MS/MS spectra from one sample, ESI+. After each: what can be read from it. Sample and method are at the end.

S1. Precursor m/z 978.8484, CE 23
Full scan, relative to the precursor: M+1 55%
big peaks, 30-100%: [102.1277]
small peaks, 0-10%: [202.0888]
Ion formula probably C63H112NO6+. Estimated probability 0.74. It comes off at 11.1 min.
Assigned peaks: 102.1277: C6H16N+

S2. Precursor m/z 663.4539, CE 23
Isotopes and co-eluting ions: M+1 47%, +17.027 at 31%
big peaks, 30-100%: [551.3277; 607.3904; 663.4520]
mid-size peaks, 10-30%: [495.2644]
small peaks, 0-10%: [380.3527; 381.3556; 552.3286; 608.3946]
Likely Tris(2,4-di-tert-butylphenyl)phosphate, CC(C)(C)c1ccc(OP(=O)(Oc2ccc(C(C)(C)C)cc2C(C)(C)C)Oc2ccc(C(C)(C)C)cc2C(C)(C)C)c(C(C)(C)C)c1 (C42H63O4P, [M+H]+). Class: Organic phosphoric acids and derivatives. Estimated probability 0.78. It comes off at 11.2 min.
Assigned peaks: 495.2644: C30H40O4P+ | 551.3277: C34H48O4P+ | 607.3904: C38H56O4P+ | 663.4520: C42H64O4P+ precursor
Ranked candidates for C42H63O4P [M+H]+: Tris(2,4-di-tert-butylphenyl)phosphate, CC(C)(C)c1ccc(OP(=O)(Oc2ccc(C(C)(C)C)cc2C(C)(C)C)Oc2ccc(C(C)(C)C)cc2C(C)(C)C)c(C(C)(C)C)c1, p=0.78 | something else, p=0.22

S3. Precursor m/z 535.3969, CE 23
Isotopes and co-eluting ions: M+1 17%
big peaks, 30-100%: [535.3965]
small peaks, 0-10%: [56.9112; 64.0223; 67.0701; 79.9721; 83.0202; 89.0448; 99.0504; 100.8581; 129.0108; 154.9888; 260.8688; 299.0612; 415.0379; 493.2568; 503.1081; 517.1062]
Likely siloxane background ion. This scan alone may not settle the call. Estimated probability 0.93. It comes off at 11.2 min.

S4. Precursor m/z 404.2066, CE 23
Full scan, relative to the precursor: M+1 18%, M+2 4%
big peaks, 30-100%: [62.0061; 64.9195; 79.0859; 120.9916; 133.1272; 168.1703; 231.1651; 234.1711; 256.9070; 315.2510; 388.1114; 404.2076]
Ion formula probably C22H30NO6+. This scan alone may not settle the call. Much of the strong signal is not assigned to this ion. It comes off at 11.2 min.

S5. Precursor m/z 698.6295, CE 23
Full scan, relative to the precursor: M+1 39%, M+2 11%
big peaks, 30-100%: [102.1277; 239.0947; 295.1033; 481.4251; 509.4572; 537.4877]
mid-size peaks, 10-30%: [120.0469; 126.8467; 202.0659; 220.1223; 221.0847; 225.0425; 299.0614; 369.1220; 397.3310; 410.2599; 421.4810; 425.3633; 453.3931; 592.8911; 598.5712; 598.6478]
Ion formula C42H84NO6+; adduct and structure open. It comes off at 11.1 min.

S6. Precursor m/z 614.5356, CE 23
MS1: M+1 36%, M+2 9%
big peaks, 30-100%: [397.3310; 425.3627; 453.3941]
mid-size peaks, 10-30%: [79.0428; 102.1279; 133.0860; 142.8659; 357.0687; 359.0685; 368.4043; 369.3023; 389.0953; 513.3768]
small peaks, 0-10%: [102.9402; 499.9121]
Ion C36H72NO6+, likely [M+NH4]+ of C36H68O6; structure open. This scan alone may not settle the call. Estimated probability 0.93. It comes off at 11.2 min.
Assigned peaks: 397.3310: C24H45O4+ | 425.3627: C26H49O4+ | 453.3941: C28H53O4+

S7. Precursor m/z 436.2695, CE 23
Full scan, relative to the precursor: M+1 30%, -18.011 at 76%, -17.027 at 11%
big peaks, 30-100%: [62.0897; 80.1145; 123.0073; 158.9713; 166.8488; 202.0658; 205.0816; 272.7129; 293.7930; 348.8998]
Ion formula probably C24H38NO6+. This scan alone may not settle the call. Much of the strong signal is not assigned to this ion. It comes off at 11.1 min.

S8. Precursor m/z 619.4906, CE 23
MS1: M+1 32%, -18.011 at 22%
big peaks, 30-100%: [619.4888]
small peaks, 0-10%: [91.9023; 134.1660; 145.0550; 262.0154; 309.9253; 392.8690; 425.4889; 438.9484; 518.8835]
Ion formula probably C36H68NaO6+. Another ion of the same compound would help confirm this. It comes off at 11.2 min.

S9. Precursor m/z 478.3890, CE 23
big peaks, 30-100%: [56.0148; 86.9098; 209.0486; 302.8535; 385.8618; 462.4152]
Ion formula probably C29H52NO4+. This scan alone may not settle the call. Much of the strong signal is not assigned to this ion. The spectrum may be mixed. It comes off at 11.2 min.

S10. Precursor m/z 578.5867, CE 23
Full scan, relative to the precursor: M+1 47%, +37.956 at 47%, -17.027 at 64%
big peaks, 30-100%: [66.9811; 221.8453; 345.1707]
Ion formula probably C38H76NO2+. Much of the strong signal is not assigned to this ion. It comes off at 11.2 min.

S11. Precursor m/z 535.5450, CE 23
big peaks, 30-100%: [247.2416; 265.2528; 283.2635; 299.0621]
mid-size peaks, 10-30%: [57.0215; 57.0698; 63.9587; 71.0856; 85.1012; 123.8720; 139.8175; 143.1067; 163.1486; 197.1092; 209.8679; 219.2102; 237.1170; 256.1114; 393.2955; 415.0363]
Ion formula probably C36H71O2+. Class: Fatty Acyls. Estimated probability 0.64. The spectrum may be mixed. It comes off at 11.1 min.
Assigned peaks: 57.0698: C4H9+ | 71.0856: C5H11+ | 85.1012: C6H13+ | 143.1067: C8H15O2+ | 163.1486: C12H19+ | 219.2102: C16H27+ | 247.2416: C18H31+ | 265.2528: C18H33O+ | 283.2635: C18H35O2+
Ranked candidates: 1-O-octadecyl (9Z)-octadecenoate, CCCCCCCCC=CCCCCCCCC(=O)OCCCCCCCCCCCCCCCCCC as [M+H]+, p=0.06 | octadecyl 12-hydroxyoctadecanoate, CCCCCCCCCCCCCCCCCCOC(=O)CCCCCCCCCCC(O)CCCCCC as [M+H-H2O]+, p=0.04 | 16-methylheptadecyl 12-hydroxyoctadecanoate, CCCCCCC(O)CCCCCCCCCCC(=O)OCCCCCCCCCCCCCCCC(C)C as [M+H-H2O]+, p=0.04 | something else, p=0.86

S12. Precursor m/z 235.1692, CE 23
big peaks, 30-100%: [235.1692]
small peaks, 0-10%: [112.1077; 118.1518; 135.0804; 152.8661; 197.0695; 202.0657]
Ion formula probably C15H23O2+. This scan alone may not settle the call. It comes off at 11.2 min.

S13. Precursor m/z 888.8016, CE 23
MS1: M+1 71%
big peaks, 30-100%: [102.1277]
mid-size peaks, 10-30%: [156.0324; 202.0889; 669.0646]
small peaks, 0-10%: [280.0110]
Ion formula probably C56H106NO6+. Class: Glycerolipids. Estimated probability 0.89. It comes off at 11.1 min.

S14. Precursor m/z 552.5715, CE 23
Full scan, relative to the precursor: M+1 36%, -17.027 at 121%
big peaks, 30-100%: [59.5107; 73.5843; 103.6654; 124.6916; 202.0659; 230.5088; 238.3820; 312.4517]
Ion formula probably C36H74NO2+. Another ion of the same compound would help confirm this. Much of the strong signal is not assigned to this ion. It comes off at 11.1 min.

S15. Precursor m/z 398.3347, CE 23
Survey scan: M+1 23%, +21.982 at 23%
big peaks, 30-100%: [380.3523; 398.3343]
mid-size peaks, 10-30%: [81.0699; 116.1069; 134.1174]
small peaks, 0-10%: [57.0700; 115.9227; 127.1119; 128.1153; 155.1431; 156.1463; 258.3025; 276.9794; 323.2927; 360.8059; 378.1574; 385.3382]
Ion formula C24H45O4+; adduct and structure open. What was isolated is the M+1 isotope of that ion. It comes off at 11.1 min.

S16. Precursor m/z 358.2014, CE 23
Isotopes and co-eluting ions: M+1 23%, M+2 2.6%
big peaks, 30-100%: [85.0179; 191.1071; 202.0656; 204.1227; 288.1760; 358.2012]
Ion formula probably C21H28NO4+. It comes off at 11.1 min.

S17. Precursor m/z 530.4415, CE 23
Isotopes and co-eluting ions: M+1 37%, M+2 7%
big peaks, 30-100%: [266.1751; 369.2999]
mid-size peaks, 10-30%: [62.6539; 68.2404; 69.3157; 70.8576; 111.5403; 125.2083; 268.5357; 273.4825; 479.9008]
Ion formula probably C30H60NO6+. Much of the strong signal is not assigned to this ion. It comes off at 11.2 min.

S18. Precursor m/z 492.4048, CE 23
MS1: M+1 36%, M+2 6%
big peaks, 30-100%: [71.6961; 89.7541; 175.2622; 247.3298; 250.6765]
Ion formula C30H54NO4+; adduct and structure open. This scan alone may not settle the call. Much of the strong signal is not assigned to this ion. It comes off at 11.1 min.

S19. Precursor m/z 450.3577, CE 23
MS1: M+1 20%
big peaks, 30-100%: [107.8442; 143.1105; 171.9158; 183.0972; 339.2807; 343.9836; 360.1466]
Ion formula probably C27H48NO4+. This scan alone may not settle the call. Much of the strong signal is not assigned to this ion. It comes off at 11.1 min.

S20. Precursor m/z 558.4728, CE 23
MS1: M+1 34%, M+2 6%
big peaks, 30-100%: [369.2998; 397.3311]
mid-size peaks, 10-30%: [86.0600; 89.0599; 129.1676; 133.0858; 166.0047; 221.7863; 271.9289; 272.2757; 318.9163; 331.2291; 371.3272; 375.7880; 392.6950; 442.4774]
Ion formula probably C32H64NO6+. It comes off at 11.2 min.
Assigned peaks: 369.2998: C22H41O4+ | 397.3311: C24H45O4+

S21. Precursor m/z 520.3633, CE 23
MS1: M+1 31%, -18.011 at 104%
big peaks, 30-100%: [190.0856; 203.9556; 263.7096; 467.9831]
Ion formula probably C30H50NO6+. Much of the strong signal is not assigned to this ion. It comes off at 11.1 min.

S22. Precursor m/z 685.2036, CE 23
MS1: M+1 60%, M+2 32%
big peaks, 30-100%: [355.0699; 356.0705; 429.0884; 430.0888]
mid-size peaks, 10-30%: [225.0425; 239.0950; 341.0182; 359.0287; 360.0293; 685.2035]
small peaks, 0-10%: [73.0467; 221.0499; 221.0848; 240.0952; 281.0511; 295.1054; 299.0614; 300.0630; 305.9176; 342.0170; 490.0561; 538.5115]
Likely siloxane background ion. Estimated probability 0.95. It comes off at 11.2 min.

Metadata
Source: Homo sapiens
Acquired on: Thermo Orbitrap Exploris 240
Treatment: HCMV infection (TB40/E-GFP)
Time: 72 hours post infection
Strain: HFF-hTERT fibroblasts
Material: cultured fibroblast cells
Sample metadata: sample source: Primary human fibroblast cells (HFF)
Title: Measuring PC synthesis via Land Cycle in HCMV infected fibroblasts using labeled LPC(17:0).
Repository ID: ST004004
